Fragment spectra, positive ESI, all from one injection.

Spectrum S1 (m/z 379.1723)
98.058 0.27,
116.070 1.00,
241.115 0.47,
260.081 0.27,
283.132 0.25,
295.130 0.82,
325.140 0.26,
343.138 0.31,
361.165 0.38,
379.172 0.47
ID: Best ion formula, uncertain: C15H27N2O9+. This scan alone may not settle the call. RT = 0.7 min

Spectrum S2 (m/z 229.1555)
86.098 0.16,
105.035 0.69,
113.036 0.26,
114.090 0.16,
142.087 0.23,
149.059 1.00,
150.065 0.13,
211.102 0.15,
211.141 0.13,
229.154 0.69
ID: Low-mass fragments fit 142.087 C7H12NO2+. RT = 0.7 min

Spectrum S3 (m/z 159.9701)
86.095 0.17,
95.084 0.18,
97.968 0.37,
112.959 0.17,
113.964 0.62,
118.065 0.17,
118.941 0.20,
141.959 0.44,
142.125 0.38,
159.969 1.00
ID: Reads as inorganic or metal-containing ion. RT = 0.7 min

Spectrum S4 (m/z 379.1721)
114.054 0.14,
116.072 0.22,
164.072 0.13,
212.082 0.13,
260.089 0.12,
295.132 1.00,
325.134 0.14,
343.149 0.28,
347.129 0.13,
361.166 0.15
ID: Best ion formula, uncertain: C15H27N2O9+. This scan alone may not settle the call. RT = 0.7 min

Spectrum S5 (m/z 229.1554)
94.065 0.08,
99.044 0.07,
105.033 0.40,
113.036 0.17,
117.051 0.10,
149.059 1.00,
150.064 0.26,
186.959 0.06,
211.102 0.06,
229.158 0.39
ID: Best ion formula, uncertain: C11H21N2O3+. This scan alone may not settle the call. Some main peaks are unassigned, so the spectrum may be mixed. RT = 0.7 min

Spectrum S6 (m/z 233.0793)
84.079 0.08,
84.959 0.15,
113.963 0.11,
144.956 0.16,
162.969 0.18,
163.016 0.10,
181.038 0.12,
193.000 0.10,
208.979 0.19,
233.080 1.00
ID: Unknown. RT = 0.7 min

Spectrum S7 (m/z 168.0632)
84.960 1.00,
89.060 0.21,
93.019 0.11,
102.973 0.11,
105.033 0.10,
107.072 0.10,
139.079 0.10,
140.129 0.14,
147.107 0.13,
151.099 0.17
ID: The ion is C6H11NNaO3+. Another ion of the same compound would help confirm this. Some main peaks are unassigned, so the spectrum may be mixed. RT = 0.8 min

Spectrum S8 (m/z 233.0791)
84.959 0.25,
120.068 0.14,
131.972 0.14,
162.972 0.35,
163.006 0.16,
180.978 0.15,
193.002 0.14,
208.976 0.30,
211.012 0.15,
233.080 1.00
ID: Best ion formula, uncertain: C11H14NaO4+. Another ion of the same compound would help confirm this. Some main peaks are unassigned, so the spectrum may be mixed. RT = 0.8 min

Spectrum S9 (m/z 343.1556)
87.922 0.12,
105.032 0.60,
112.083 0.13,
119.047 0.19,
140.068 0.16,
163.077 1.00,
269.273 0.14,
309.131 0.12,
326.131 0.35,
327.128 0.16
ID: Best ion formula, uncertain: C20H23O5+. RT = 0.8 min

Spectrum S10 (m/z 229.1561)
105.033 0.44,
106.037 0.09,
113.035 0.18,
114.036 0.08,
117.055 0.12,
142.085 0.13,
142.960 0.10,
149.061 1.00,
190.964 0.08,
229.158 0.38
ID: Best ion formula, uncertain: C11H21N2O3+. This scan alone may not settle the call. RT = 0.8 min

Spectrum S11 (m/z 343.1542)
105.034 0.66 C7H5O+,
140.004 0.10,
140.067 0.09,
163.076 1.00 C10H11O2+ (C10H12O3 lost),
165.064 0.11,
167.035 0.09 C8H7O4+ (C12H16O lost),
197.138 0.10,
296.097 0.13,
326.126 0.14,
326.142 0.16
ID: Likely Di(propylene glycol) dibenzoate, CC(COCC(C)OC(=O)c1ccccc1)OC(=O)c1ccccc1 or a close isomer (C20H22O5, [M+H]+). RT = 0.8 min.
Ranked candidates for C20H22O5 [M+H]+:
Di(propylene glycol) dibenzoate, CC(COCC(C)OC(=O)c1ccccc1)OC(=O)c1ccccc1 43%
2-(2-benzoyloxypropoxy)propyl benzoate, CC(COC(=O)c1ccccc1)OCC(C)OC(=O)c1ccccc1 21%
3-(3-benzoyloxypropoxy)propyl benzoate, O=C(OCCCOCCCOC(=O)c1ccccc1)c1ccccc1 10%
not listed 26%

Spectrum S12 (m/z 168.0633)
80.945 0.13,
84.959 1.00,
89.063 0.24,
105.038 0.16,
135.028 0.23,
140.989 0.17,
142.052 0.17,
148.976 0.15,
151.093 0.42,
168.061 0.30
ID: The ion is C6H11NNaO3+. Another ion of the same compound would help confirm this. Some main peaks are unassigned, so the spectrum may be mixed. RT = 0.8 min

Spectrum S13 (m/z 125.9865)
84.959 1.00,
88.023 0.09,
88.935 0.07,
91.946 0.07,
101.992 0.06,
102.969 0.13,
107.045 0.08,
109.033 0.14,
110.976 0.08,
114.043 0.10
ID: Reads as inorganic or metal-containing ion. RT = 0.8 min

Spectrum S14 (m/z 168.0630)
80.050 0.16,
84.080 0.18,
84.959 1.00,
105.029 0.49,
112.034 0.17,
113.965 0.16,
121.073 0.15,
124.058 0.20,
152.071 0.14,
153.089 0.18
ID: Best ion formula, uncertain: C6H11NNaO3+. Another ion of the same compound would help confirm this. Some main peaks are unassigned, so the spectrum may be mixed. RT = 0.8 min

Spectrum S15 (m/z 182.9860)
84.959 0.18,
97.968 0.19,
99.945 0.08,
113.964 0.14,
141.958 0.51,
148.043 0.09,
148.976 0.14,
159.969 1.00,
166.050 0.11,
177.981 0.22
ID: Reads as inorganic or metal-containing ion. RT = 0.8 min

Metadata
Organism or sample type: Homo sapiens
Mass spectrometer: maXis
Run details: recent antibiotic use: <6 months; material: stool; extract: ethanol extraction; clinical group: rotavirus vaccine responder
Data set: CMI - UVA Fecal Metabolomics 10.11.2018
Repository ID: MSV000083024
